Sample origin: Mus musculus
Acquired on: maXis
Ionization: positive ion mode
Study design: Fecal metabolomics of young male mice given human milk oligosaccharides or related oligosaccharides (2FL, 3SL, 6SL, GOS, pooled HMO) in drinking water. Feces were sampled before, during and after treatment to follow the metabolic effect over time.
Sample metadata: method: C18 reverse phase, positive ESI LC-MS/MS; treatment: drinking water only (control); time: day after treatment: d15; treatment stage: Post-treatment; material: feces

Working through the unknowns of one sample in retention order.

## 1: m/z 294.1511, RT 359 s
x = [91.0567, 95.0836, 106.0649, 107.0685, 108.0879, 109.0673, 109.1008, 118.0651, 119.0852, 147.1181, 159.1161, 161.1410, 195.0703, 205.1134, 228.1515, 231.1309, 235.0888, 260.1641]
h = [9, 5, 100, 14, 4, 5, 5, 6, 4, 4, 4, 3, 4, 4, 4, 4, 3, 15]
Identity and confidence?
C16H24NO2S+; most likely C16H23NO2S as [M+H]+. No structure assigned. A better scan would help confirm this. Estimated probability 0.72.
Peaks:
91.0567 = C4H11S+
106.0649 = C7H8N+
109.1008 = C8H13+
118.0651 = C8H8N+
159.1161 = C12H15+
260.1641 = C16H22NO2+ (loss of H2S)

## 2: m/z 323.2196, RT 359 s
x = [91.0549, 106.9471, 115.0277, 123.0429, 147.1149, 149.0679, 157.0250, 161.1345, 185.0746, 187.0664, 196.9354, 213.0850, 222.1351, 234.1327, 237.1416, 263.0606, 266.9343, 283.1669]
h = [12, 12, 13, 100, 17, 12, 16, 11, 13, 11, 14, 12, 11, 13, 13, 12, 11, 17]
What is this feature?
The ion is C19H31O4+. A better scan would help confirm this. Some main peaks are unassigned, so the spectrum may be mixed.

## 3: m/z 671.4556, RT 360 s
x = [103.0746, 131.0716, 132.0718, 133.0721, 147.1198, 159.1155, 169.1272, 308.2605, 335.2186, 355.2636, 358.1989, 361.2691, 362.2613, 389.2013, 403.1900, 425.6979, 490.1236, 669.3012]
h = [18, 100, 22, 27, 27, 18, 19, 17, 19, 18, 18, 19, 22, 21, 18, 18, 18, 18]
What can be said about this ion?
Best ion formula, uncertain: C33H67O13+. A better scan would help confirm this. Some main peaks are unassigned, so the spectrum may be mixed.

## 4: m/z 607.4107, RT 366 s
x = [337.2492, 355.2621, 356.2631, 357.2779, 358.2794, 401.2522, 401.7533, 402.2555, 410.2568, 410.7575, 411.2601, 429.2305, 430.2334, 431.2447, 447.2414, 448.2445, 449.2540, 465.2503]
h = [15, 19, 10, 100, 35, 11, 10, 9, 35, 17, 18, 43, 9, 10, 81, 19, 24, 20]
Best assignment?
Not annotated.

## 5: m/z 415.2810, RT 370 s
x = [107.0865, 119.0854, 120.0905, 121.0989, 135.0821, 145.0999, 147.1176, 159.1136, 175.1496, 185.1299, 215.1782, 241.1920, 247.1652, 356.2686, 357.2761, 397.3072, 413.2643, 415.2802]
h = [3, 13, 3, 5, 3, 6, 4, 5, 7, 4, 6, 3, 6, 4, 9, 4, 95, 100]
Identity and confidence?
The ion is C24H40NaO4+. A better scan would help confirm this.

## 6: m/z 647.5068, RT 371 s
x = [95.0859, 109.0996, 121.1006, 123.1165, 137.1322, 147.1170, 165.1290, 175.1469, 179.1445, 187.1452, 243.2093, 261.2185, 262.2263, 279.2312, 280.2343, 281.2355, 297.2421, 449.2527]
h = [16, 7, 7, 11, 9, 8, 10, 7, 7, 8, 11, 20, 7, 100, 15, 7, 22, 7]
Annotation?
Best ion formula, uncertain: C36H71O9+. Estimated probability 0.57.
Peaks:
95.0859 = C7H11+
121.1006 = C9H13+
123.1165 = C9H15+
137.1322 = C10H17+
147.1170 = C11H15+
175.1469 = C13H19+
243.2093 = C18H27+
279.2312 = C18H31O2+
297.2421 = C18H33O3+

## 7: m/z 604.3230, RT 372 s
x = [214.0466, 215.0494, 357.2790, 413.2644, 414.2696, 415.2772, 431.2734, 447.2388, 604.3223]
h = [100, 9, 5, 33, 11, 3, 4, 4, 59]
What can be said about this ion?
Best ion formula, uncertain: C34H47NNaO7+. Estimated probability 0.64.
Candidates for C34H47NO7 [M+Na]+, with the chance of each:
23% CC(CCC(=O)O)C1CCC2C3C(O)CC4CC(OC(=O)CC5C(=O)Nc6ccccc65)CCC4(C)C3CC(O)C12C (in silico)
77% none of these
Peaks:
214.0466 = C10H9NNaO3+
413.2644 = C24H38NaO4+
604.3223 = C34H47NNaO7+ precursor

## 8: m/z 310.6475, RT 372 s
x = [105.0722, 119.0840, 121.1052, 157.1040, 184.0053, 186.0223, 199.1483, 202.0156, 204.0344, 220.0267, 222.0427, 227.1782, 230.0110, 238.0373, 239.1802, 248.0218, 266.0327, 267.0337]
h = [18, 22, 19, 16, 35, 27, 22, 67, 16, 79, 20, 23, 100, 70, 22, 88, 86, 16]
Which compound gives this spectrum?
Not annotated.

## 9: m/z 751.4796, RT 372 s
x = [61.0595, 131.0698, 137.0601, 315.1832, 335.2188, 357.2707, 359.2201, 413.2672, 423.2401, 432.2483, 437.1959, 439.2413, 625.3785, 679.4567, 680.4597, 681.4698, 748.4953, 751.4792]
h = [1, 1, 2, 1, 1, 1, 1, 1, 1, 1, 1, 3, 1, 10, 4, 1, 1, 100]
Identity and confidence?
Best ion formula, uncertain: C36H72NaO14+. Another ion of the same compound would help confirm this. Estimated probability 0.74.
Peaks:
131.0698 = C6H11O3+
137.0601 = C8H9O2+
437.1959 = C17H34NaO11+
679.4567 = C33H68NaO12+ (loss of C3H4O2)
751.4792 = C36H72NaO14+ precursor

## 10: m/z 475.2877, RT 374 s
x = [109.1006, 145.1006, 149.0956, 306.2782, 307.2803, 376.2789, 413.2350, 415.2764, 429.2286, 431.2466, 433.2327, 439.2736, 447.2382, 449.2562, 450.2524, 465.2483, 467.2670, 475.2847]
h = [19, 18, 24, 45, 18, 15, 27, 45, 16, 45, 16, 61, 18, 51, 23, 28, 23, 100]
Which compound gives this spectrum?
No annotation.

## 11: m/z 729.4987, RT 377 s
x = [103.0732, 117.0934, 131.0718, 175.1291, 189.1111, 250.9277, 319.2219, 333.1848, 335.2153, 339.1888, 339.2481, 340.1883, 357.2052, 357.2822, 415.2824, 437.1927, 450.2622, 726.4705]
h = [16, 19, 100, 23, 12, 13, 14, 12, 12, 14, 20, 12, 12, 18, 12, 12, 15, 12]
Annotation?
Best ion formula, uncertain: C36H73O14+. A better scan would help confirm this. Some main peaks are unassigned, so the spectrum may be mixed.

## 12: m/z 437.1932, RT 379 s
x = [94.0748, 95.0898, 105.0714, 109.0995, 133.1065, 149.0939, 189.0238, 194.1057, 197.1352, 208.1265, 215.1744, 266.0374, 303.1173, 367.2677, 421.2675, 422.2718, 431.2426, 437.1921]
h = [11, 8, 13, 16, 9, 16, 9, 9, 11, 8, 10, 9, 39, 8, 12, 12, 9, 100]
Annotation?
Best ion formula, uncertain: C24H30NaO6+.

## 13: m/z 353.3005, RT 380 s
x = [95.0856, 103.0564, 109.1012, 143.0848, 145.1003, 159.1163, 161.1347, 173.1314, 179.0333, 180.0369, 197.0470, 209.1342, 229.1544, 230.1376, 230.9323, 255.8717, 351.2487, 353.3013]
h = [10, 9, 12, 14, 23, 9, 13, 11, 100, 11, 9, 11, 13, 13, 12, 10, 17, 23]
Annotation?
Small ions: 109.1012 C8H13+, 95.0856 C7H11+.

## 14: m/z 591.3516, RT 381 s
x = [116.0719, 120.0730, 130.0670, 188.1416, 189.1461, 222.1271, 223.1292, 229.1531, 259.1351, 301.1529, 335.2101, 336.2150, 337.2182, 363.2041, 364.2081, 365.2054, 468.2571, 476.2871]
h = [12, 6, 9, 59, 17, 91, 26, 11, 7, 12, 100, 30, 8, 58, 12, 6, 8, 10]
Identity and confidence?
Best ion formula, uncertain: C34H47N4O5+. Estimated probability 0.63.
Peaks:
116.0719 = C5H10NO2+
222.1271 = C16H16N+
229.1531 = C11H21N2O3+
365.2054 = C19H29N2O5+
476.2871 = C29H38N3O3+

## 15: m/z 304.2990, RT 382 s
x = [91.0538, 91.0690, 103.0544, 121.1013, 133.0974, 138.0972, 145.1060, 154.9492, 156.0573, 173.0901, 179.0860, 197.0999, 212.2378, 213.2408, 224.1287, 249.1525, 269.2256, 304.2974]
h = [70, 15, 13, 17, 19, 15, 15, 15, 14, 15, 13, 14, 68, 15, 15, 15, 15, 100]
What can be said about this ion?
Best ion formula, uncertain: C21H38N+. Some main peaks are unassigned, so the spectrum may be mixed.

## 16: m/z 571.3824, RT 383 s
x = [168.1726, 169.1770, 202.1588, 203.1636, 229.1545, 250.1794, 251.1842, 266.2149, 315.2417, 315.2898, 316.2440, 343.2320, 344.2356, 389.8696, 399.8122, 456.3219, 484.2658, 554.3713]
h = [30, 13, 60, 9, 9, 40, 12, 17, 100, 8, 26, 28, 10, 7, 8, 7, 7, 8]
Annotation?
No confident match or formula.

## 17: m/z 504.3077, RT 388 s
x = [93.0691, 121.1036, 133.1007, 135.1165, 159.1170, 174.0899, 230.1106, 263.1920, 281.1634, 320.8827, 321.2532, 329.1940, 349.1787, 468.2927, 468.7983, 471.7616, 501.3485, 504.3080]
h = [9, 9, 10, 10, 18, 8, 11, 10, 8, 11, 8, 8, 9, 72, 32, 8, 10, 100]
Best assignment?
Small ions: 159.1170 C12H15+, 135.1165 C10H15+.

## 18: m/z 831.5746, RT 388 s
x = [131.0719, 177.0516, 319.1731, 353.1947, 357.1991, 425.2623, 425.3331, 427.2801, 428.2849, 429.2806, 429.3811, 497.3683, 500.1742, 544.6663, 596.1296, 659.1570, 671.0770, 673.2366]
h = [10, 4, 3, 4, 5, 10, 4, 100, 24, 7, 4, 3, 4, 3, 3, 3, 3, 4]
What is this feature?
Best ion formula, uncertain: C50H80NaO8+. Estimated probability 0.85.
Peaks:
427.2801 = C25H40NaO4+

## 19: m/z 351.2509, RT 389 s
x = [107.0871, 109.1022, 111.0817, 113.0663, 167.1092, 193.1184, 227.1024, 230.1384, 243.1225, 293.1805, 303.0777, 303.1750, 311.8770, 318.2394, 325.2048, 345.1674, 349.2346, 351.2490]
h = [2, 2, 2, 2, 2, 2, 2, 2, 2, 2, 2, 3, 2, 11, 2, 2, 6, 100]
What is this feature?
Best ion formula, uncertain: C19H36NaO4+. Another ion of the same compound would help confirm this.

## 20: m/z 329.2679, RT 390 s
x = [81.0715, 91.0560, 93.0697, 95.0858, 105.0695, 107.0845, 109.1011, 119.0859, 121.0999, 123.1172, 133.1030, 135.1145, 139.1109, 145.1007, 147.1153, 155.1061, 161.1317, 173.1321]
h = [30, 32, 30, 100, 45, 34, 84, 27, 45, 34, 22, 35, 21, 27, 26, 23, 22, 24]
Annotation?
The ion is C19H37O4+. A better scan would help confirm this. Estimated probability 0.90.
Peaks:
93.0697 = C7H9+
95.0858 = C7H11+
105.0695 = C8H9+
107.0845 = C8H11+
109.1011 = C8H13+
119.0859 = C9H11+
121.0999 = C9H13+
123.1172 = C9H15+
139.1109 = C9H15O+
145.1007 = C11H13+
155.1061 = C9H15O2+
161.1317 = C12H17+
173.1321 = C13H17+

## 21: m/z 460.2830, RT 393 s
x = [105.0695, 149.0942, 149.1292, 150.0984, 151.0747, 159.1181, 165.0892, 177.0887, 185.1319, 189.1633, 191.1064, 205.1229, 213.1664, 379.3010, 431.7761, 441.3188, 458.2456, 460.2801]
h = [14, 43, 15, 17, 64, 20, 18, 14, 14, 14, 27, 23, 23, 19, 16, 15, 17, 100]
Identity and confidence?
Small ions: 159.1181 C12H15+, 105.0695 C8H9+.

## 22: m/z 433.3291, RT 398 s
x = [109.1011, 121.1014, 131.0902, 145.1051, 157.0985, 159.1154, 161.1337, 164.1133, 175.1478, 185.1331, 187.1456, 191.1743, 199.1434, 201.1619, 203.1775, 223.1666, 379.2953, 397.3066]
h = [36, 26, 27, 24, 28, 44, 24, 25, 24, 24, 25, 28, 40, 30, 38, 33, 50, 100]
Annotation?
The ion is C27H45O4+. A better scan would help confirm this.

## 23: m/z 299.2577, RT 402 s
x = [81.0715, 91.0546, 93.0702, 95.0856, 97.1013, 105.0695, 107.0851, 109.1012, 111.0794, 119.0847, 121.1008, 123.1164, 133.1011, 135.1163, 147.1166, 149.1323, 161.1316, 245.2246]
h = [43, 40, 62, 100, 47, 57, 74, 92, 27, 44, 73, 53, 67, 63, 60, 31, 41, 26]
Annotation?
Tentatively the lipid FA 18:1;O (C18H34O3, [M+H]+). Estimated probability 0.51.
Peaks:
91.0546 = C7H7+
93.0702 = C7H9+
95.0856 = C7H11+
97.1013 = C7H13+
105.0695 = C8H9+
107.0851 = C8H11+
109.1012 = C8H13+
111.0794 = C7H11O+
119.0847 = C9H11+
121.1008 = C9H13+
123.1164 = C9H15+
133.1011 = C10H13+
135.1163 = C10H15+
147.1166 = C11H15+
149.1323 = C11H17+
161.1316 = C12H17+
245.2246 = C18H29+ (loss of 3 H2O)

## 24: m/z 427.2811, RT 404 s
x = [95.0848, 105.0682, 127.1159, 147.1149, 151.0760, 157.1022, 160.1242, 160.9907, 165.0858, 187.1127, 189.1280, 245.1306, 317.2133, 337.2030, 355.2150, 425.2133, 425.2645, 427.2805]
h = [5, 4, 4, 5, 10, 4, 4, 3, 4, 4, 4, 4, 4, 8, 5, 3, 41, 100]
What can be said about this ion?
Small ions: 157.1022 C12H13+. Candidate ion formulas, none certain: C22H39N2O6+ (66% of fragment height).

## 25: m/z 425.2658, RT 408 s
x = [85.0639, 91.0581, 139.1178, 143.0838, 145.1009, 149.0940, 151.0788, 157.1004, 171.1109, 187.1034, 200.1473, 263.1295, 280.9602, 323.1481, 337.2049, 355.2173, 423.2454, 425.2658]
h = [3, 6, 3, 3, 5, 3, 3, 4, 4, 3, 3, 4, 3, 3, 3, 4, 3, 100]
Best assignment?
Best ion formula, uncertain: C25H38NaO4+. A better scan would help confirm this.
